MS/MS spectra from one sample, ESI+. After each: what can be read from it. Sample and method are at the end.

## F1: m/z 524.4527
57.071 ; intensité 27 C4H9+ | 69.070 ; intensité 3 | 71.086 ; intensité 28 C5H11+ | 73.065 ; intensité 5 C4H9O+ | 74.097 ; intensité 16 | 83.086 ; intensité 4 | 85.102 ; intensité 19 C6H13+ | 89.060 ; intensité 100 | 90.063 ; intensité 3 | 97.102 ; intensité 5 C7H13+ | 133.086 ; intensité 37 | 177.112 ; intensité 8
Annotation: Tentatively CCCCCCCCCCCCCCCCOCCOCCOCCOCCOCCOCCO or a related isomer (C28H58O7, [M+NH4]+). Likely class: Organooxygen compounds. Eluted at 682 s.
Possible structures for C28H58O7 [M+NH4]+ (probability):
  CCCCCCCCCCCCCCCCOCCOCCOCCOCCOCCOCCO: 0.67
  not listed: 0.33

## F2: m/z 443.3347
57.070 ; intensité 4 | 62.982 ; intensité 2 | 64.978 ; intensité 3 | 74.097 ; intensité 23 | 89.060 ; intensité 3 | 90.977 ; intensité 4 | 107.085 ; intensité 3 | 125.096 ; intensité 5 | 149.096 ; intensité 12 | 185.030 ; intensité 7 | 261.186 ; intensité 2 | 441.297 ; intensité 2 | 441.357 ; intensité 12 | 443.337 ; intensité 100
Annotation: Fragments with one fitting formula: 149.096 C10H13O+, 125.096 C8H13O+, 107.085 C8H11+, 89.060 C4H9O2+. No formula scored well. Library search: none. Eluted at 692 s.

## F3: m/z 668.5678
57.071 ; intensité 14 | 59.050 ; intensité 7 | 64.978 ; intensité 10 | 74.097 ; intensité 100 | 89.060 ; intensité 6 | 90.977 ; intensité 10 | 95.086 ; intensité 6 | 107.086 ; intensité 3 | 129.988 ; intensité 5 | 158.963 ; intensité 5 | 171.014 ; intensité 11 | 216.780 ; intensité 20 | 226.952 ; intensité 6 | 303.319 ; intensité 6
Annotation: Fragments with one fitting formula: 95.086 C7H11+, 89.060 C4H9O2+. No formula scored well. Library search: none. Eluted at 681 s.

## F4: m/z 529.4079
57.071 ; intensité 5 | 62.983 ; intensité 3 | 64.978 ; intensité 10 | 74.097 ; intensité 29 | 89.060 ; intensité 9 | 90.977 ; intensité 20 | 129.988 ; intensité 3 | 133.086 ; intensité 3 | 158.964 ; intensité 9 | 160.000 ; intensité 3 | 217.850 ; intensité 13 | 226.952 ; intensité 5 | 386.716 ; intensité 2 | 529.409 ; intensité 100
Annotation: The ion is C28H58NaO7+. Another ion of the same compound would help confirm this. Eluted at 684 s.

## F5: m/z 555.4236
57.070 ; intensité 2 C4H9+ | 64.978 ; intensité 2 | 71.086 ; intensité 1 C5H11+ | 74.097 ; intensité 13 | 87.045 ; intensité 1 C4H7O2+ | 89.060 ; intensité 16 | 90.977 ; intensité 3 | 129.988 ; intensité 1 | 133.086 ; intensité 9 | 148.982 ; intensité 1 | 177.113 ; intensité 3 | 303.347 ; intensité 1 | 505.805 ; intensité 1 | 555.424 ; intensité 100 precursor
Annotation: Tentatively CCCCCCCCC=CCCCCCCCCOCCOCCOCCOCCOCCOCCO or a related isomer (C30H60O7, [M+Na]+). Another ion of the same compound would help confirm this. Eluted at 685 s.

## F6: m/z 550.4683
55.055 ; intensité 8 C4H7+ | 57.071 ; intensité 15 C4H9+ | 69.071 ; intensité 22 C5H9+ | 71.086 ; intensité 9 C5H11+ | 74.097 ; intensité 15 | 81.071 ; intensité 9 C6H9+ | 83.086 ; intensité 19 C6H11+ | 89.060 ; intensité 100 | 95.086 ; intensité 10 C7H11+ | 97.102 ; intensité 21 C7H13+ | 109.102 ; intensité 6 C8H13+ | 111.117 ; intensité 10 C8H15+ | 133.086 ; intensité 39 | 177.112 ; intensité 7
Annotation: Tentatively CCCCCCCCC=CCCCCCCCCOCCOCCOCCOCCOCCOCCO or a related isomer (C30H60O7, [M+NH4]+). Eluted at 684 s.
Possible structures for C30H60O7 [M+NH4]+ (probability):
  CCCCCCCCC=CCCCCCCCCOCCOCCOCCOCCOCCOCCO: 0.63
  not listed: 0.37

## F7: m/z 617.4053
57.034 ; intensité 14 C3H5O+ | 85.029 ; intensité 20 C4H5O2+ | 95.086 ; intensité 16 C7H11+ | 107.086 ; intensité 58 C8H11+ | 109.102 ; intensité 18 C8H13+ | 111.081 ; intensité 16 C7H11O+ | 121.065 ; intensité 14 C8H9O+ | 121.101 ; intensité 17 C9H13+ | 123.081 ; intensité 24 C8H11O+ | 125.096 ; intensité 100 C8H13O+ | 133.101 ; intensité 22 C10H13+ | 139.112 ; intensité 15 C9H15O+ | 149.096 ; intensité 70 C10H13O+ | 161.096 ; intensité 21 C11H13O+
Annotation: Best ion formula, uncertain: C36H57O8+. Eluted at 687 s.

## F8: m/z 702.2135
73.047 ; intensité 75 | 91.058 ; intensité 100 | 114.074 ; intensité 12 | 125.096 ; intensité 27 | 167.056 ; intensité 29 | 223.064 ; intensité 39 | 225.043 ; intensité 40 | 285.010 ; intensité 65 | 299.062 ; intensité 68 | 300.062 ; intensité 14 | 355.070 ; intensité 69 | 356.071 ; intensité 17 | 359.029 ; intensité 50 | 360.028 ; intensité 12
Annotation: Likely siloxane background ion. Eluted at 689 s.

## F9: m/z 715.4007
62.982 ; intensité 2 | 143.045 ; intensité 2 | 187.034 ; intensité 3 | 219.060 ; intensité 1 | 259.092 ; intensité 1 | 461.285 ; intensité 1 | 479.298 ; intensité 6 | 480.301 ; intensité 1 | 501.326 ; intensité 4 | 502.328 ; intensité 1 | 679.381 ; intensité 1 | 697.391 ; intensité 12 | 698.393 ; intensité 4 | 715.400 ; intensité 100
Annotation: Losses from the precursor: H2O to 697.391, 2 H2O to 679.381. No formula scored well. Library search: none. Eluted at 691 s.

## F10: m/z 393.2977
57.071 ; intensité 4 C4H9+ | 71.086 ; intensité 4 C5H11+ | 74.097 ; intensité 6 | 85.102 ; intensité 2 C6H13+ | 89.060 ; intensité 15 | 90.064 ; intensité 1 | 90.977 ; intensité 1 | 107.071 ; intensité 1 C4H11O3+ | 133.086 ; intensité 2 | 149.024 ; intensité 1 | 151.097 ; intensité 4 C6H15O4+ | 281.172 ; intensité 7 C14H26NaO4+ | 282.176 ; intensité 1 | 393.298 ; intensité 100 precursor
Annotation: [M+Na]+ of C22H42O4, probably Di(2-ethylhexyl) adipate, CCCCC(CC)COC(=O)CCCCC(=O)OCC(CC)CCCC. Likely class: Fatty Acyls. Another ion of the same compound would help confirm this. Eluted at 684 s.

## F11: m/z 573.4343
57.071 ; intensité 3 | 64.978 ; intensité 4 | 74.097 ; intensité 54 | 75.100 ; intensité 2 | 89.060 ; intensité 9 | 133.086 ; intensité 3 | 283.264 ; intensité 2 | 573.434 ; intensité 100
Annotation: The ion is C30H62NaO8+. Another ion of the same compound would help confirm this. Eluted at 682 s.

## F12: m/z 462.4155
57.071 ; intensité 24 C4H9+ | 74.097 ; intensité 58 | 83.050 ; intensité 21 C5H7O+ | 83.086 ; intensité 33 C6H11+ | 89.060 ; intensité 100 | 90.977 ; intensité 37 | 97.101 ; intensité 23 C7H13+ | 107.086 ; intensité 49 C8H11+ | 111.081 ; intensité 23 C7H11O+ | 125.096 ; intensité 99 C8H13O+ | 133.086 ; intensité 36 | 139.112 ; intensité 22 C9H15O+ | 149.096 ; intensité 61 C10H13O+ | 167.107 ; intensité 23 C10H15O2+
Annotation: The ion is C26H56NO5+. This scan alone may not settle the call. Eluted at 685 s.

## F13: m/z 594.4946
55.055 ; intensité 9 C4H7+ | 57.071 ; intensité 13 C4H9+ | 67.055 ; intensité 5 C5H7+ | 69.071 ; intensité 23 C5H9+ | 71.086 ; intensité 8 C5H11+ | 81.070 ; intensité 9 C6H9+ | 83.086 ; intensité 21 C6H11+ | 89.060 ; intensité 100 | 95.086 ; intensité 10 C7H11+ | 97.102 ; intensité 20 C7H13+ | 109.102 ; intensité 6 C8H13+ | 111.117 ; intensité 9 C8H15+ | 133.086 ; intensité 39 | 177.112 ; intensité 8
Annotation: Tentatively CCCCCCCCC=CCCCCCCCCOCCOCCOCCOCCOCCOCCOCCO or a related isomer (C32H64O8, [M+NH4]+). Eluted at 683 s.
Possible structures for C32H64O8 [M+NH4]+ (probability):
  CCCCCCCCC=CCCCCCCCCOCCOCCOCCOCCOCCOCCOCCO: 0.61
  not listed: 0.39

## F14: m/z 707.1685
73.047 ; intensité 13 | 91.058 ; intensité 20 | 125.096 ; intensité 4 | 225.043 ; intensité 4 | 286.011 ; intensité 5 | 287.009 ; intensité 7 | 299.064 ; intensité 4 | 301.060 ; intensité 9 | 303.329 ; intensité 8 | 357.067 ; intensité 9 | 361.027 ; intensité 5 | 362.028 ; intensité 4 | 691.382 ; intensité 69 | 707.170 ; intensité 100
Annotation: Fragments with one fitting formula: 125.096 C8H13O+. No formula scored well. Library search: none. Eluted at 689 s.

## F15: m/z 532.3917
57.071 ; intensité 8 C4H9+ | 64.978 ; intensité 4 | 74.097 ; intensité 100 | 75.100 ; intensité 4 | 90.977 ; intensité 8 | 158.965 ; intensité 4 | 216.825 ; intensité 3 | 530.413 ; intensité 3 | 532.393 ; intensité 12 precursor
Annotation: Best ion formula, uncertain: C32H55NO3P+. This scan alone may not settle the call. Eluted at 687 s.

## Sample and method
Acquired on: Q Exactive HF
Preparation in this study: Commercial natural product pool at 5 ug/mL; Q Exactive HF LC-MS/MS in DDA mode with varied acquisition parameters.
Sample: material: commercial natural products pool; dose: 5 ug/mL; method: DDA, isolation window setting 4
Project: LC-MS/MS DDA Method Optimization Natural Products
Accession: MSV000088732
